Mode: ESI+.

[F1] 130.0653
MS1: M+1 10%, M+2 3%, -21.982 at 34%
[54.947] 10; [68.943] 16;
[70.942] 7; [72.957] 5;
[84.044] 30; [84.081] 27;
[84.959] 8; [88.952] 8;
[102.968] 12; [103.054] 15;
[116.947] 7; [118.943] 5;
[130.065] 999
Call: Tentative composition C9H8N+. Possibly formed in the source. Elutes at 9.0 min. Energy setting: 32.

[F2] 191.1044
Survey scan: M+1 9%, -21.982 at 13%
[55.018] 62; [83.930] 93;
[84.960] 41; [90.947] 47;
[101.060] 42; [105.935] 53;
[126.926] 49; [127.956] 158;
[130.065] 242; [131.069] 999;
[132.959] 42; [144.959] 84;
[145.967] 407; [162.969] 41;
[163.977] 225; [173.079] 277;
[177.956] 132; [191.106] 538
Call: Reads as inorganic or metal-containing ion. A better scan would help confirm this. Elutes at 9.0 min. Energy setting: 32.

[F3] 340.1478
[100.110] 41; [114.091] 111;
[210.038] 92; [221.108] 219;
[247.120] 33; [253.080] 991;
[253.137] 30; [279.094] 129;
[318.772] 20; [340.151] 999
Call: Ranked ion formulas (unconfirmed): C19H22N3OS+ 0.92. Top candidate: [M+H]+ of C19H21N3OS. If C19H22N3OS+: assigned ions: 253.080 C15H13N2S+, 221.108 C15H13N2+, 210.038 C13H8NS+, 114.091 C6H12NO+. The spectrum may be mixed. Elutes at 9.0 min. Energy setting: 32.

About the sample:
Source: Homo sapiens
Mass spectrometer: Thermo Q Exactive HF-X Orbitrap
Preparation in this study: Seminal plasma (50 µL) extracted with methanol containing tryptophan-d5, dried, reconstituted in water-methanol; reversed-phase UPLC HSS T3 C18, Q Exactive HF-X Orbitrap.
Material: NIST SRM 1950 blood plasma
Run type: standard
This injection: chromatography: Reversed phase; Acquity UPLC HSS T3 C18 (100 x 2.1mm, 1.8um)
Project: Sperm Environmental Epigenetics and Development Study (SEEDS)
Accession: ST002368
